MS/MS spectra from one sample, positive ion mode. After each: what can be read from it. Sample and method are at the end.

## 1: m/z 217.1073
155.0702 Th, 999 C8H11O3+ (loss of C2H6O2)
111.0441 Th, 959 C6H7O2+ (loss of C4H10O3)
173.0808 Th, 921 C8H13O4+ (loss of C2H4O)
217.1069 Th, 812 precursor
83.0491 Th, 438 C5H7O+ (loss of C5H10O4)
55.0545 Th, 317 C4H7+ (loss of C6H10O5)
101.0597 Th, 216 C5H9O2+ (loss of C5H8O3)
89.0596 Th, 193 C4H9O2+ (loss of C6H8O3)
129.0542 Th, 114 C6H9O3+ (loss of C4H8O2)
127.0753 Th, 88 C7H11O2+ (loss of C3H6O3)
Call: Tentatively Lactone G (AA-DEG), O=C1CCCCC(=O)OCCOCCO1 (C10H16O5, [M+H]+). RT = 260 s.
Possible structures for C10H16O5 [M+H]+ (probability): 0.61 Lactone G (AA-DEG), O=C1CCCCC(=O)OCCOCCO1 | 0.39 something else

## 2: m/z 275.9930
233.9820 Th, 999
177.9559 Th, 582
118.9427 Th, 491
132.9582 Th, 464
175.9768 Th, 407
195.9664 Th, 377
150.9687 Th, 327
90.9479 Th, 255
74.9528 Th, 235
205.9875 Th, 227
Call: Reads as inorganic or metal-containing ion. RT = 194 s

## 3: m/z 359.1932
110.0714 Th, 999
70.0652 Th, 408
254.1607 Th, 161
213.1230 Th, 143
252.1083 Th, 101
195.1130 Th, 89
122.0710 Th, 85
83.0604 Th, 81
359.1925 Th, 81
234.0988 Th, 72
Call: Candidate ion formulas, none certain: C15H27N4O6+ 0.49. Fragments with one fitting formula: 122.0710 C6H8N3+, 110.0714 C5H8N3+, 83.0604 C4H7N2+, 70.0652 C4H8N+. RT = 83 s

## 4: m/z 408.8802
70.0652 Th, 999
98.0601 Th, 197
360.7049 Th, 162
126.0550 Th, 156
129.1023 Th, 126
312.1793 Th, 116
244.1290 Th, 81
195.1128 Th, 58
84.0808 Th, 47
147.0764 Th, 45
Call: Fragments with one fitting formula: 129.1023 C6H13N2O+, 126.0550 C6H8NO2+, 98.0601 C5H8NO+, 70.0652 C4H8N+. RT = 164 s

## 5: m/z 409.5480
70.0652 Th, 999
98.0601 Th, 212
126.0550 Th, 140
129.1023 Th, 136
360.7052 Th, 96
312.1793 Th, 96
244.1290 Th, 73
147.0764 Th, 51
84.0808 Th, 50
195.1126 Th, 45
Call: Fragments with one fitting formula: 147.0764 C5H11N2O3+, 129.1023 C6H13N2O+, 126.0550 C6H8NO2+, 98.0601 C5H8NO+, 70.0652 C4H8N+. RT = 165 s

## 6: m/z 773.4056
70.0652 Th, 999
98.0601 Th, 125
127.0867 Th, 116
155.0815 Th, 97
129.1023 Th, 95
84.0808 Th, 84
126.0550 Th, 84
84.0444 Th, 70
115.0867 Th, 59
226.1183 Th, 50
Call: Fragments with one fitting formula: 155.0815 C7H11N2O2+, 129.1023 C6H13N2O+, 127.0867 C6H11N2O+, 126.0550 C6H8NO2+, 115.0867 C5H11N2O+, 98.0601 C5H8NO+, 84.0808 C5H10N+, 84.0444 C4H6NO+, 70.0652 C4H8N+. RT = 195 s

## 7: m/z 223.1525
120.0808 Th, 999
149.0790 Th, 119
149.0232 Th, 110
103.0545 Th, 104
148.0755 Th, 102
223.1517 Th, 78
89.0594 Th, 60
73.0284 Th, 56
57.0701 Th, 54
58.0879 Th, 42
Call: Tentatively Salbutamol, CC(C)(C)NCC(O)c1ccc(O)c(CO)c1 (C13H21NO3, [M+H-H2O]+). What was isolated is the M+1 isotope of that ion. RT = 126 s

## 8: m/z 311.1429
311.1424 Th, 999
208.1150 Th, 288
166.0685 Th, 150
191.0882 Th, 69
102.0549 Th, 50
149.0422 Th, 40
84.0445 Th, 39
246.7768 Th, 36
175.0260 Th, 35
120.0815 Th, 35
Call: Candidate ion formulas, none certain: C15H23N2O3S+ 0.55. Top candidate: [M+H]+ of C15H22N2O3S. Assuming C15H23N2O3S+: main product ions: 208.1150 C12H18NS+, 191.0882 C12H15S+, 166.0685 C9H12NS+, 149.0422 C9H9S+, 120.0815 C8H10N+, 102.0549 C4H8NO2+, 84.0445 C4H6NO+. RT = 237 s

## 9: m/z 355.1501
120.0809 Th, 999 C8H10N+
235.1075 Th, 360 C12H15N2O3+ (loss of C4H8O4)
245.0920 Th, 289 C13H13N2O3+ (loss of C3H10O4)
337.1391 Th, 206 C16H21N2O6+ (loss of H2O)
130.0650 Th, 196 C9H8N+
91.0543 Th, 160 C7H7+
175.0865 Th, 145 C10H11N2O+ (loss of C6H12O6)
88.0395 Th, 122 C3H6NO2+
263.1021 Th, 119 C13H15N2O4+ (loss of C3H8O3)
203.0816 Th, 90 C11H11N2O2+ (loss of C5H12O5)
Call: [M+H]+ of C16H22N2O7; probably NC(CC(=O)O)C(=O)NC(Cc1ccccc1)C(=O)OCC(O)CO or a near isomer. Class: Carboxylic acids and derivatives. RT = 197 s.
Possible structures for C16H22N2O7 [M+H]+ (probability): 0.76 NC(CC(=O)O)C(=O)NC(Cc1ccccc1)C(=O)OCC(O)CO | 0.24 something else

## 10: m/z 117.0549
57.0338 Th, 999 C3H5O+ (loss of C2H4O2)
117.0547 Th, 242 precursor
61.0286 Th, 169 C2H5O2+ (loss of C3H4O)
Call: C5H9O3+; most likely C5H8O3 as [M+H]+. No structure assigned. RT = 197 s

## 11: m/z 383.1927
120.0808 Th, 999 C8H10N+
180.1019 Th, 748 C10H14NO2+
295.1286 Th, 254 C14H19N2O5+ (loss of C3H8N2O)
88.0393 Th, 220 C3H6NO2+
235.1084 Th, 96 C12H15N2O3+ (loss of C5H12N2O3)
131.0454 Th, 65 C4H7N2O3+
70.0287 Th, 61 C3H4NO+
189.1022 Th, 44 C11H13N2O+ (loss of C6H14N2O5)
163.0569 Th, 40
254.9162 Th, 40
Call: Best ion formula, uncertain: C17H27N4O6+. RT = 257 s

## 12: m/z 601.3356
70.0652 Th, 999 C4H8N+
98.0601 Th, 519 C5H8NO+
213.1231 Th, 519 C10H17N2O3+
407.2278 Th, 425 C20H31N4O5+ (loss of C10H14N2O2)
601.3354 Th, 383 precursor
126.0550 Th, 333 C6H8NO2+
310.1756 Th, 230 C15H24N3O4+
195.1127 Th, 176 C10H15N2O2+
504.2769 Th, 77
116.0705 Th, 75 C5H10NO2+
Call: [M+H]+ of C30H44N6O7; probably O=C(O)C1CCCN1C(=O)C1CCCN1C(=O)C1CCCN1C(=O)C1CCCN1C(=O)C1CCCN1C(=O)C1CCCN1 or a near isomer. RT = 202 s.
Possible structures for C30H44N6O7 [M+H]+ (probability): 0.74 O=C(O)C1CCCN1C(=O)C1CCCN1C(=O)C1CCCN1C(=O)C1CCCN1C(=O)C1CCCN1C(=O)C1CCCN1 | 0.26 something else

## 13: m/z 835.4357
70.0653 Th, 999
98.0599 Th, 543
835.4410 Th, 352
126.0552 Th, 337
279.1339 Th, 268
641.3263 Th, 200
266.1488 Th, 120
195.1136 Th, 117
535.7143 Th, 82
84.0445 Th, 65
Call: Fragments with one fitting formula: 126.0552 C6H8NO2+, 98.0599 C5H8NO+, 84.0445 C4H6NO+, 70.0653 C4H8N+. RT = 224 s

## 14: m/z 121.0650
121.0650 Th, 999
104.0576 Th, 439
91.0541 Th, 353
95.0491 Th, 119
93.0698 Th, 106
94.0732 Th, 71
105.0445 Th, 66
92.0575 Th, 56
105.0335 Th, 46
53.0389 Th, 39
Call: The ion is C8H9O+. RT = 205 s

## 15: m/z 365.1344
120.0809 Th, 999 C8H10N+
200.0706 Th, 393 C12H10NO2+ (loss of C5H11NO5)
98.0601 Th, 353 C5H8NO+
180.1017 Th, 285 C10H14NO2+ (loss of C7H7NO5)
121.0647 Th, 260 C8H9O+
260.0910 Th, 259 C14H14NO4+ (loss of C3H7NO3)
140.0340 Th, 192 C6H6NO3+
140.0706 Th, 184 C7H10NO2+
158.0813 Th, 181 C7H12NO3+
103.0543 Th, 131 C8H7+
Call: Best ion formula, uncertain: C17H21N2O7+. Class: Carboxylic acids and derivatives. RT = 264 s

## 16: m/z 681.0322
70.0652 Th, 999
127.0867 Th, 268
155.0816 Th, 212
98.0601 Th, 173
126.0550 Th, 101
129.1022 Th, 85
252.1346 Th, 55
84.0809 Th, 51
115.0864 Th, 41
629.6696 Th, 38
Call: Fragments with one fitting formula: 155.0816 C7H11N2O2+, 129.1022 C6H13N2O+, 127.0867 C6H11N2O+, 126.0550 C6H8NO2+, 98.0601 C5H8NO+, 84.0809 C5H10N+, 70.0652 C4H8N+. RT = 191 s

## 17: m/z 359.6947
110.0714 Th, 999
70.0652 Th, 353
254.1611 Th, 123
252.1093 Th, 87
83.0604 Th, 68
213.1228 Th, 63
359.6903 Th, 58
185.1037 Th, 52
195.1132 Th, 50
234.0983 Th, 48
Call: Fragments with one fitting formula: 110.0714 C5H8N3+, 83.0604 C4H7N2+, 70.0652 C4H8N+. RT = 83 s

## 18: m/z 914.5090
70.0652 Th, 999 C4H8N+
98.0601 Th, 467 C5H8NO+
914.5056 Th, 416 precursor
129.1022 Th, 398 C6H13N2O+
126.0551 Th, 266 C6H8NO2+
186.1235 Th, 126 C8H16N3O2+
283.1758 Th, 115
720.3995 Th, 110
244.1296 Th, 109
84.0807 Th, 102 C5H10N+
Call: Best ion formula, uncertain: C43H68N11O11+. RT = 181 s

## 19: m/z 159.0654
57.0338 Th, 999 C3H5O+ (loss of C4H6O3)
159.0652 Th, 549 precursor
55.9347 Th, 411
128.9508 Th, 273
72.9371 Th, 191
117.0545 Th, 160 C5H9O3+ (loss of C2H2O)
61.0286 Th, 121 C2H5O2+ (loss of C5H6O2)
135.9454 Th, 116
146.9614 Th, 113
90.9475 Th, 102
Call: Best ion formula, uncertain: C7H11O4+. RT = 192 s.
Possible structures (probability): 0.28 Glyceryl diacetate, CC(=O)OCC(CO)OC(C)=O as [M+H-H2O]+ | 0.06 (3-acetyloxy-2-hydroxypropyl) acetate, CC(=O)OCC(O)COC(C)=O as [M+H-H2O]+ | 0.03 2-acetyloxyprop-1-enyl acetate, CC(=O)OC=C(C)OC(C)=O as [M+H]+ | 0.63 something else

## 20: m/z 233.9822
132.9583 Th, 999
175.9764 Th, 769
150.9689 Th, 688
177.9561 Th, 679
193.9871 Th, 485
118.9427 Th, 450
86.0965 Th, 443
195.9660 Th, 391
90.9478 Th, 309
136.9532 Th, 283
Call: Reads as inorganic or metal-containing ion. RT = 64 s

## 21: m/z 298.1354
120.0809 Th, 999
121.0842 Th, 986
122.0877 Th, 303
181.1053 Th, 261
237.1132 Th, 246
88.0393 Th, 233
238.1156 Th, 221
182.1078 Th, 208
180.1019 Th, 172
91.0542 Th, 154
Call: Fragments with one fitting formula: 120.0809 C8H10N+, 91.0542 C7H7+, 88.0393 C3H6NO2+. RT = 230 s

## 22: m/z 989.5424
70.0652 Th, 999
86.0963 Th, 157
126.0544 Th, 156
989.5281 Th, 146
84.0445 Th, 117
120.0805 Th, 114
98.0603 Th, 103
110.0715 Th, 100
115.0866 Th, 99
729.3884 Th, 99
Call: Fragments with one fitting formula: 120.0805 C8H10N+, 115.0866 C5H11N2O+, 110.0715 C5H8N3+, 98.0603 C5H8NO+, 86.0963 C5H12N+, 84.0445 C4H6NO+, 70.0652 C4H8N+. RT = 246 s

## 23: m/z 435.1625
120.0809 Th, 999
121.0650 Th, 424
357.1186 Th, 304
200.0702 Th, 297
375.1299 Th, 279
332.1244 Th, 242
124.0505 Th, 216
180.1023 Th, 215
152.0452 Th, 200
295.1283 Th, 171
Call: Candidate ion formulas, none certain: C18H23N6O7+ 0.31. Fragments with one fitting formula: 152.0452 C6H6N3O2+, 124.0505 C5H6N3O+, 121.0650 C8H9O+, 120.0809 C8H10N+. RT = 237 s

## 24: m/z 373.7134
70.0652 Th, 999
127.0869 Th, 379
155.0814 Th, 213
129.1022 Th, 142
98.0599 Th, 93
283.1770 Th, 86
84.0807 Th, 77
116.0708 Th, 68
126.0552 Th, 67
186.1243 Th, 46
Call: Fragments with one fitting formula: 155.0814 C7H11N2O2+, 129.1022 C6H13N2O+, 127.0869 C6H11N2O+, 126.0552 C6H8NO2+, 116.0708 C5H10NO2+, 98.0599 C5H8NO+, 84.0807 C5H10N+, 70.0652 C4H8N+. RT = 184 s

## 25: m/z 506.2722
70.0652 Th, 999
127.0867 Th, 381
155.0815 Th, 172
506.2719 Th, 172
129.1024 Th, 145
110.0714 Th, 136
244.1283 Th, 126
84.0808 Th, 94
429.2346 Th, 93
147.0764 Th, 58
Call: Fragments with one fitting formula: 155.0815 C7H11N2O2+, 147.0764 C5H11N2O3+, 129.1024 C6H13N2O+, 127.0867 C6H11N2O+, 110.0714 C5H8N3+, 84.0808 C5H10N+, 70.0652 C4H8N+. RT = 168 s

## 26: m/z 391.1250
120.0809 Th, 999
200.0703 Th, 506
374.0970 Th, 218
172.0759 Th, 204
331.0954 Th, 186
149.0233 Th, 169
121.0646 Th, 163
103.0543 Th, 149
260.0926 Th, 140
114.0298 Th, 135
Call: Candidate ion formulas, none certain: C17H19N4O7+ 0.85; C20H24ClN2O2S+ 0.10. Top candidate: [M+H]+ of C17H18N4O7. Assuming C17H19N4O7+: fragment formulas: 374.0970 C17H16N3O7+, 260.0926 C14H14NO4+, 200.0703 C12H10NO2+, 172.0759 C11H10NO+, 149.0233 C8H5O3+, 121.0646 C8H9O+, 120.0809 C8H10N+, 114.0298 C3H4N3O2+, 103.0543 C8H7+. Precursor loses NH3 to 374.0970. RT = 265 s

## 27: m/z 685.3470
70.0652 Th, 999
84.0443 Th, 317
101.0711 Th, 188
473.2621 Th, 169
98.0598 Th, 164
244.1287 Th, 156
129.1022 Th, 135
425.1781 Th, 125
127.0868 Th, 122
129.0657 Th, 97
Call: Fragments with one fitting formula: 129.1022 C6H13N2O+, 129.0657 C5H9N2O2+, 127.0868 C6H11N2O+, 101.0711 C4H9N2O+, 98.0598 C5H8NO+, 84.0443 C4H6NO+, 70.0652 C4H8N+. RT = 190 s

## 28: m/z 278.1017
70.0288 Th, 999 C3H4NO+
120.0808 Th, 944 C8H10N+ (loss of C6H6O5)
91.0543 Th, 630 C7H7+ (loss of C7H9NO5)
200.0710 Th, 624 C12H10NO2+ (loss of C2H6O3)
201.0742 Th, 386
121.0650 Th, 330 C8H9O+ (loss of C6H7NO4)
175.0868 Th, 322
245.0926 Th, 283
172.0757 Th, 280 C11H10NO+ (loss of C3H6O4)
246.0954 Th, 256
Call: Best ion formula, uncertain: C14H16NO5+. RT = 232 s

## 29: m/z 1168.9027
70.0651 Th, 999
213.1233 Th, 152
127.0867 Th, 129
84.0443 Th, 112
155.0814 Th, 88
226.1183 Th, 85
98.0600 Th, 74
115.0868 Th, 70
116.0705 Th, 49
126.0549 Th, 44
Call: Fragments with one fitting formula: 155.0814 C7H11N2O2+, 127.0867 C6H11N2O+, 115.0868 C5H11N2O+, 98.0600 C5H8NO+, 84.0443 C4H6NO+, 70.0651 C4H8N+. RT = 214 s

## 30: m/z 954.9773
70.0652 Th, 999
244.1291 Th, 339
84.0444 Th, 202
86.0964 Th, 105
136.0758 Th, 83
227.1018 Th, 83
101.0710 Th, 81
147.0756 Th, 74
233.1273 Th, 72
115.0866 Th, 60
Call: Fragments with one fitting formula: 136.0758 C8H10NO+, 115.0866 C5H11N2O+, 101.0710 C4H9N2O+, 86.0964 C5H12N+, 84.0444 C4H6NO+, 70.0652 C4H8N+. RT = 245 s

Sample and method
Organism or sample type: Homo sapiens
Instrument: Q Exactive
Clinical group: cystic fibrosis
Treatment: after Trikafta
Title: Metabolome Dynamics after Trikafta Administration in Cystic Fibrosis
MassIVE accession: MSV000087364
